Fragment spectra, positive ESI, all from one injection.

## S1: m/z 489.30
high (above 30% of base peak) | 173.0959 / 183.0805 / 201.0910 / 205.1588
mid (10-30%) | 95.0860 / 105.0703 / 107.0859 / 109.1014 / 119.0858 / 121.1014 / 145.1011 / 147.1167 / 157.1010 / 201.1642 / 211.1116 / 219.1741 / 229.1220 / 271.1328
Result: Low-mass fragments fit 157.1010 C12H13+, 147.1167 C11H15+, 145.1011 C11H13+, 119.0858 C9H11+, 109.1014 C8H13+, 107.0859 C8H11+, 105.0703 C8H9+, 95.0860 C7H11+. Retention 6.9 min.

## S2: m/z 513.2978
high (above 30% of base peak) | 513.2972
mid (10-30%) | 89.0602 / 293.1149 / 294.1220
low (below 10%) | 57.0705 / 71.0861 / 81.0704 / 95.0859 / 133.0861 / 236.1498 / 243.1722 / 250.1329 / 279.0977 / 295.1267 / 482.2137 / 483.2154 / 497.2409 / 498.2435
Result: Low-mass fragments fit 133.0861 C6H13O3+, 89.0602 C4H9O2+, 71.0861 C5H11+, 57.0705 C4H9+. Possible markers: 89.0602 (polyethylene glycol unit). Retention 6.9 min.

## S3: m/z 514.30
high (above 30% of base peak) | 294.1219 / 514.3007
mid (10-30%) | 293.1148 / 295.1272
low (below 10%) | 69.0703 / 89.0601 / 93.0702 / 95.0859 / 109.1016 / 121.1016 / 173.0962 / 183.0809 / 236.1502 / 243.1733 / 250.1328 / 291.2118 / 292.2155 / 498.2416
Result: Low-mass fragments fit 95.0859 C7H11+, 89.0601 C4H9O2+. Possible markers: 89.0601 (polyethylene glycol unit). Retention 7.0 min.

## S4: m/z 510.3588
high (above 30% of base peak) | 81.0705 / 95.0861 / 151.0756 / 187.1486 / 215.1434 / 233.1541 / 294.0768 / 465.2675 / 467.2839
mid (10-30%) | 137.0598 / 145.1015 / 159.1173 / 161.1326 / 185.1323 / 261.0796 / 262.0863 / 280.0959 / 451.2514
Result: Low-mass fragments fit 161.1326 C12H17+, 159.1173 C12H15+, 145.1015 C11H13+, 95.0861 C7H11+, 81.0705 C6H9+. Retention 7.0 min.

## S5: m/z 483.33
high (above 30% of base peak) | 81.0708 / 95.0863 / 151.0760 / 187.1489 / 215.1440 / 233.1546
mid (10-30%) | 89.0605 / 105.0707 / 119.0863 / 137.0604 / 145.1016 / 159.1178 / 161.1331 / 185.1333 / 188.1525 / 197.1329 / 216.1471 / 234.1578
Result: Low-mass fragments fit 161.1331 C12H17+, 151.0760 C9H11O2+, 145.1016 C11H13+, 137.0604 C8H9O2+, 119.0863 C9H11+. Retention 7.0 min.

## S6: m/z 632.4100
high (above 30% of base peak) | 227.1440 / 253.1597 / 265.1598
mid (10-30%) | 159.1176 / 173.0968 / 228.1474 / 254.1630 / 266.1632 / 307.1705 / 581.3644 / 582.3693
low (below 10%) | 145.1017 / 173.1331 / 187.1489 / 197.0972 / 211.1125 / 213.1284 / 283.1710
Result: Low-mass fragments fit 173.1331 C13H17+, 159.1176 C12H15+, 145.1017 C11H13+. Retention 7.0 min.

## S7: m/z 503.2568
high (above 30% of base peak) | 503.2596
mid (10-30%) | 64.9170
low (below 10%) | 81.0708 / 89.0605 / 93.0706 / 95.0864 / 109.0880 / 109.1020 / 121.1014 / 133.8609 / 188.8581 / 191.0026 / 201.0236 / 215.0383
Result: Low-mass fragments fit 93.0706 C7H9+. Retention 7.0 min.

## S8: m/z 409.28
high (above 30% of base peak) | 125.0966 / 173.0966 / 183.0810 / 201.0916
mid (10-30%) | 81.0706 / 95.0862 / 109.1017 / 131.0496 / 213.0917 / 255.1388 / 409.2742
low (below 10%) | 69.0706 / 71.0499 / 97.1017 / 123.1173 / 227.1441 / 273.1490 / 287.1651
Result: Low-mass fragments fit 125.0966 C8H13O+, 123.1173 C9H15+, 109.1017 C8H13+, 97.1017 C7H13+, 95.0862 C7H11+, 71.0499 C4H7O+. Retention 7.0 min.

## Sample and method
Species: Euphorbiaceae
Instrument: Q-Exactive Plus
Preparation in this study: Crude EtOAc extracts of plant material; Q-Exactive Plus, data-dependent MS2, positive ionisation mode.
Sample metadata: setting: New Caledonia; material: plant crude extract; extract: ethyl acetate; method: Q-Exactive Plus, ddMS2, positive mode
Project: New Caledonian Euphorbiaceae part1
Keywords: euphorbiaceae, new-caledonia
